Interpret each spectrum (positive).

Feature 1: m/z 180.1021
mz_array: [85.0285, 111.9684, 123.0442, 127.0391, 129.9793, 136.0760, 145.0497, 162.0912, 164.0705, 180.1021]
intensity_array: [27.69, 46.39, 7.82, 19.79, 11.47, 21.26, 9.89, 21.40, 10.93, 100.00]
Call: Losses from the precursor: H2O to 162.0912. Low-mass fragments fit 136.0760 C8H10NO+, 123.0442 C7H7O2+, 85.0285 C4H5O2+. Elutes at 0.5 min.

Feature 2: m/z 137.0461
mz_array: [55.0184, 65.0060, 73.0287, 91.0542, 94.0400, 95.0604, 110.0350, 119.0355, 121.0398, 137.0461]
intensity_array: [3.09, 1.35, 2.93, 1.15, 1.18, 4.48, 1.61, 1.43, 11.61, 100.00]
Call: Composition C5H5N4O+; not identified further. Elutes at 0.3 min.

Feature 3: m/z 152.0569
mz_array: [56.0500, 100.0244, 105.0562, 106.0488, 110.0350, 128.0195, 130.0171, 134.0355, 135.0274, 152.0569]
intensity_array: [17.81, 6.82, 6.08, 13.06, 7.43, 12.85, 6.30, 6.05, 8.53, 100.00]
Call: Composition C5H6N5O+; not identified further. May be an in-source fragment. Elutes at 0.3 min.

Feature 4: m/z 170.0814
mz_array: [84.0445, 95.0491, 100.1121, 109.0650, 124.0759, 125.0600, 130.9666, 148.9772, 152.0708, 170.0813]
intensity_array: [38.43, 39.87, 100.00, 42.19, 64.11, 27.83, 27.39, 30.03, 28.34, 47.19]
ann: ["C4H6NO+ (loss of C4H6O2)", "C6H7O+ (loss of C2H5NO2)", null, "C7H9O+ (loss of CH3NO2)", "C7H10NO+ (loss of CH2O2)", "C7H9O2+ (loss of CH3NO)", null, null, "C8H10NO2+ (loss of H2O)", "precursor"]
Call: Composition C8H12NO3+; not identified further. Elutes at 0.4 min.

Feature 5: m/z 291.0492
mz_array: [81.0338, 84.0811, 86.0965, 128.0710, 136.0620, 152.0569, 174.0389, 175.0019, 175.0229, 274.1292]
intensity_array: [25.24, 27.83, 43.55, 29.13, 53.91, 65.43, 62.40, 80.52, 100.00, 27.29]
ann: ["C5H5O+", "C5H10N+", null, "C6H10NO2+", null, null, "C4H6N4O4+•", null, null, null]
Call: Tentatively Deoxyinosine, O=c1[nH]cnc2c1ncn2C1CC(O)C(CO)O1 or a related isomer (C10H12N4O4, [M+K]+). This ion alone may not settle the call. Elutes at 0.4 min.

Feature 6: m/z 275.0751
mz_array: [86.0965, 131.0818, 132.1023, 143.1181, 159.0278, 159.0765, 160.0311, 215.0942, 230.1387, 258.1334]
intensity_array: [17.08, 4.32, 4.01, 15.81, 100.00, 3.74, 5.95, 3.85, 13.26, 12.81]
ann: [null, null, null, null, "C5H4N4NaO+", null, null, null, null, null]
Call: Tentatively Deoxyinosine, O=c1[nH]cnc2c1ncn2C1CC(O)C(CO)O1 (C10H12N4O4, [M+Na]+). Likely class: Purine nucleosides. Elutes at 0.4 min.
Chance of each structure for C10H12N4O4 [M+Na]+: Deoxyinosine, O=c1[nH]cnc2c1ncn2C1CC(O)C(CO)O1 70%; none of these 30%

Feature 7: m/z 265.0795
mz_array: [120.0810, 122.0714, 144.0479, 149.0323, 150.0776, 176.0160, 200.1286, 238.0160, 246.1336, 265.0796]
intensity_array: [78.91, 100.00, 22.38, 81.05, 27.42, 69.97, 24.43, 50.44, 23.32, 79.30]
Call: Composition C10H14N2NaO5+; not identified further. Elutes at 0.5 min.

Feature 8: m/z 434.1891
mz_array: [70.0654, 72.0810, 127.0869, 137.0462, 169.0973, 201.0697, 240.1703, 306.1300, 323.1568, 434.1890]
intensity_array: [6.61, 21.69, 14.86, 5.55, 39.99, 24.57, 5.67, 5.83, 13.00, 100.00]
ann: ["C4H8N+", "C4H10N+", "C6H11N2O+", null, "C8H13N2O2+", null, "C12H22N3O2+", "C12H24N3O2S2+", "C12H27N4O2S2+", "precursor"]
Call: Ion C17H32N5O4S2+, likely [M+H]+ of C17H31N5O4S2; structure open. Likely class: Carboxylic acids and derivatives. Elutes at 0.4 min.

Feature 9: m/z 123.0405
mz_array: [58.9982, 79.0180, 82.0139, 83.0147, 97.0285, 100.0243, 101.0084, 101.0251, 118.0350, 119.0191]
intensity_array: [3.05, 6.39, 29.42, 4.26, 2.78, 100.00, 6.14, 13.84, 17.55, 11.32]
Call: Likely magnesium adduct ion: MgC4H7N2O+. Elutes at 0.2 min.

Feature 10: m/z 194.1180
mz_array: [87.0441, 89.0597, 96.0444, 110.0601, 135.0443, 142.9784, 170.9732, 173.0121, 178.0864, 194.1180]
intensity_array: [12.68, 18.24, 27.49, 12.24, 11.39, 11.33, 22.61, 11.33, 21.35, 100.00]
ann: ["C4H7O2+", null, "C5H6NO+ (loss of C6H10O)", "C6H8NO+ (loss of C5H8O)", "C8H7O2+ (loss of C3H9N)", null, null, null, "C10H12NO2+ (loss of CH4)", "precursor"]
Call: Ion formula probably C11H16NO2+. Elutes at 0.5 min.

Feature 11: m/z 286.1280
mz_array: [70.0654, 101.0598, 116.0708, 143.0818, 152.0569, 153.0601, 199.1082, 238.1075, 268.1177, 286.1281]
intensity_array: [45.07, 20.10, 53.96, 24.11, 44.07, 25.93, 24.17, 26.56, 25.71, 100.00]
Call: Losses from the precursor: H2O to 268.1177. Low-mass fragments fit 143.0818 C6H11N2O2+, 116.0708 C5H10NO2+, 101.0598 C5H9O2+, 70.0654 C4H8N+. Elutes at 0.3 min.

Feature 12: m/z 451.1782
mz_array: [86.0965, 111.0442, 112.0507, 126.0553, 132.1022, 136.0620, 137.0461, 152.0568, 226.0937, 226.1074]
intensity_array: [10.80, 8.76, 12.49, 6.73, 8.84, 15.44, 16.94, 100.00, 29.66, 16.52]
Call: Low-mass fragments fit 137.0461 C5H5N4O+, 136.0620 C5H6N5+, 132.1022 C6H14NO2+, 126.0553 C6H8NO2+, 112.0507 C4H6N3O+, 111.0442 C6H7O2+, 86.0965 C5H12N+. Elutes at 0.4 min.

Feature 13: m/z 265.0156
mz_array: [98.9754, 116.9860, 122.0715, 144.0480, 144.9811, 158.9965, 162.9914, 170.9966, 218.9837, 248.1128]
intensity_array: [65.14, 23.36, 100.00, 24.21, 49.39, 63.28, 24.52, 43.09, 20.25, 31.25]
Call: Likely metal adduct ion. Elutes at 0.2 min.

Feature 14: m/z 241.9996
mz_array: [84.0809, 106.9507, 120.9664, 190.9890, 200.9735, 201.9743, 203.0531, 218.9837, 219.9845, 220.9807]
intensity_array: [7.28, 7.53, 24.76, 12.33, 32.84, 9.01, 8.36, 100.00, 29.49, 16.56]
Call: Likely inorganic or metal-containing ion. Elutes at 0.2 min.

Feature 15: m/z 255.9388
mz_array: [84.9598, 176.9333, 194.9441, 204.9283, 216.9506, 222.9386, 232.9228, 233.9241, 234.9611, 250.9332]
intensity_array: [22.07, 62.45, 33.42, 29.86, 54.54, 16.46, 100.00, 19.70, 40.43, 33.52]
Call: Likely inorganic or metal-containing ion. Elutes at 0.2 min.

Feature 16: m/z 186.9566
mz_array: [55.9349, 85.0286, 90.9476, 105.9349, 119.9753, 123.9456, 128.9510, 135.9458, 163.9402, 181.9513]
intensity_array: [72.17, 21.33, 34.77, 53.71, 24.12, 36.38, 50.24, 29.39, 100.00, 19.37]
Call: Likely inorganic or metal-containing ion. Elutes at 0.2 min.

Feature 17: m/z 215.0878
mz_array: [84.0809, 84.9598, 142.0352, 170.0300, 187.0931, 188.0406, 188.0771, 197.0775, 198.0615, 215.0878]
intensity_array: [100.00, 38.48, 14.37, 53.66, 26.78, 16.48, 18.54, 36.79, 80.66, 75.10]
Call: Losses from the precursor: NH3 to 198.0615, H2O to 197.0775, CO to 187.0931, C2H7N to 170.0300. Elutes at 0.2 min.

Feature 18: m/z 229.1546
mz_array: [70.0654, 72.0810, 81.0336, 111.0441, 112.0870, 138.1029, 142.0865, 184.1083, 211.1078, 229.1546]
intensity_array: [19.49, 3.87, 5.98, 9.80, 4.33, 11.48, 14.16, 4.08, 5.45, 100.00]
ann: ["C4H8N+", "C4H10N+", "C5H5O+", "C6H7O2+", null, null, "C7H12NO2+ (loss of C4H9NO)", null, null, "precursor"]
Call: Ion formula probably C11H21N2O3+. Elutes at 0.4 min.

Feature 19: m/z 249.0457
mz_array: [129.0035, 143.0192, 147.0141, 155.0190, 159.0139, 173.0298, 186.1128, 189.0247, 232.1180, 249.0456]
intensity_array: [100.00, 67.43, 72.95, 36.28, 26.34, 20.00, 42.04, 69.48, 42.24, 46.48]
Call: Losses from the precursor: C2H4O2 to 189.0247. Elutes at 0.3 min.

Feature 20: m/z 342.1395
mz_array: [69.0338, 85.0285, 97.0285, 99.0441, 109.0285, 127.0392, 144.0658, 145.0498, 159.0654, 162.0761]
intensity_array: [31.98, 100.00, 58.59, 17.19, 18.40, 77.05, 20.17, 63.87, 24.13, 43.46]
ann: ["C4H5O+", "C4H5O2+", "C5H5O2+", "C5H7O2+", "C6H5O2+", "C6H7O3+", "C6H10NO3+", "C6H9O4+", "C7H11O4+", "C6H12NO4+"]
Call: Ion C12H24NO10+, likely [M+H]+ of C12H23NO10; structure open. Elutes at 0.3 min.

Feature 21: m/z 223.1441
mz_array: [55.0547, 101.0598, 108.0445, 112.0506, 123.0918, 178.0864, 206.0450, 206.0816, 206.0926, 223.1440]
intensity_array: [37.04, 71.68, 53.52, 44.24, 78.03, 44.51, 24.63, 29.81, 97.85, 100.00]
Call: Composition C12H19N2O2+; not identified further. Elutes at 0.4 min.

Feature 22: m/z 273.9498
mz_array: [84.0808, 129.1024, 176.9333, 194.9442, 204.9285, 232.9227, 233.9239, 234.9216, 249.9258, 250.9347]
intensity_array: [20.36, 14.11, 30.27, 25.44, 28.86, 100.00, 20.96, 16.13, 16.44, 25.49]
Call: Likely inorganic or metal-containing ion. Elutes at 0.2 min.

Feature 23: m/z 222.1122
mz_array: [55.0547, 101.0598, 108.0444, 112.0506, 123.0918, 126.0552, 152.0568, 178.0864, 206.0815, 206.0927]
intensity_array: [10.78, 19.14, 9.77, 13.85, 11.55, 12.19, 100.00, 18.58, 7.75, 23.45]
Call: Composition C12H16NO3+; not identified further. A better scan would help confirm this. Some main peaks are unassigned, so the spectrum may be mixed. Elutes at 0.4 min.

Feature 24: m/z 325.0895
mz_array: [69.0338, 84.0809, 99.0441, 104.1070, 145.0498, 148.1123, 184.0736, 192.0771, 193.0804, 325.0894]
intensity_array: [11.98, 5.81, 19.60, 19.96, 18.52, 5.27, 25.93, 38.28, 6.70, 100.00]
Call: Low-mass fragments fit 145.0498 C6H9O4+, 104.1070 C5H14NO+, 99.0441 C5H7O2+, 84.0809 C5H10N+, 69.0338 C4H5O+. Elutes at 0.5 min.

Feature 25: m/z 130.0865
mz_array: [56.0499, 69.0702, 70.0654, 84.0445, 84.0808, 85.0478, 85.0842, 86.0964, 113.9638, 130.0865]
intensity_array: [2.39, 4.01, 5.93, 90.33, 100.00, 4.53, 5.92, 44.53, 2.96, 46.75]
ann: [null, "C5H9+ (loss of CH3NO2)", "C4H8N+ (loss of C2H4O2)", "C4H6NO+ (loss of C2H6O)", "C5H10N+ (loss of CH2O2)", null, null, "C5H12N+ (loss of CO2)", null, "precursor"]
Call: Tentatively Pipecolic acid, O=C(O)C1CCCCN1 (C6H11NO2, [M+H]+). Likely class: Carboxylic acids and derivatives. Elutes at 0.3 min.
Chance of each structure for C6H11NO2 [M+H]+: Pipecolic acid, O=C(O)C1CCCCN1 68%; none of these 32%

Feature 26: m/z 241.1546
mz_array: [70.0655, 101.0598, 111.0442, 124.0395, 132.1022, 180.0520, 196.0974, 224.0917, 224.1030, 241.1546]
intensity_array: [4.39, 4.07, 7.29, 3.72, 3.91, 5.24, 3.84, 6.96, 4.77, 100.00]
ann: ["C4H8N+", "C5H9O2+", "C6H7O2+", "C6H6NO2+", "C6H14NO2+", null, "C10H14NO3+ (loss of C2H7N)", null, null, "precursor"]
Call: Ion formula probably C12H21N2O3+. A better scan would help confirm this. Elutes at 0.4 min.

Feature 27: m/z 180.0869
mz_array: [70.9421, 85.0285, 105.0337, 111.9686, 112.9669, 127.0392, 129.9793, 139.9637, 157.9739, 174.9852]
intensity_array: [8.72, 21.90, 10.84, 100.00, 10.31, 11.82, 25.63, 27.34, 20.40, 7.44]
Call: Ion formula probably C6H14NO5+. Some main peaks are unassigned, so the spectrum may be mixed. Elutes at 0.2 min.

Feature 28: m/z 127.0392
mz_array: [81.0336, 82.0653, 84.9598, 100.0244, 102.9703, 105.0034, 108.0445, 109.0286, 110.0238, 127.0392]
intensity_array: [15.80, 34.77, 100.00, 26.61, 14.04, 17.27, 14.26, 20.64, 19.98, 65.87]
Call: Ion formula probably C6H7O3+. A better scan would help confirm this. Some main peaks are unassigned, so the spectrum may be mixed. Elutes at 0.4 min.

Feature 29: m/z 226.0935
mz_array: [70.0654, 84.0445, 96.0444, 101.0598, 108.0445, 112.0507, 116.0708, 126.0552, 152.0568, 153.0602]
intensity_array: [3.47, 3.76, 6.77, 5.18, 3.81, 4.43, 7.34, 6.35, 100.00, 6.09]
ann: [null, null, "C5H6NO+", "C5H9O2+", null, "C4H6N3O+", "C5H10NO2+", "C6H8NO2+", "C5H6N5O+ (loss of C3H6O2)", null]
Call: Tentatively Acyclovir, Nc1nc(O)c2ncn(COCCO)c2n1 (C8H11N5O3, [M+H]+). Likely class: Imidazopyrimidines. Elutes at 0.3 min.
Chance of each structure for C8H11N5O3 [M+H]+: Acyclovir, Nc1nc(O)c2ncn(COCCO)c2n1 67%; 2-amino-7-(2-hydroxyethoxymethyl)-1H-purin-6-one, Nc1nc2ncn(COCCO)c2c(=O)[nH]1 10%; 2-amino-1-(2-hydroxyethoxymethyl)-7H-purin-6-one, Nc1nc2nc[nH]c2c(=O)n1COCCO 3%; none of these 20%

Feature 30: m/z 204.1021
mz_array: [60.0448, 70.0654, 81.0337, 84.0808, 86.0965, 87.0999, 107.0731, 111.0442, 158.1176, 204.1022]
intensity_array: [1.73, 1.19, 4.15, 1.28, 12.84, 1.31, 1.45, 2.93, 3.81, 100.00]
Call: Ion formula probably C12H14NO2+. Elutes at 0.4 min.
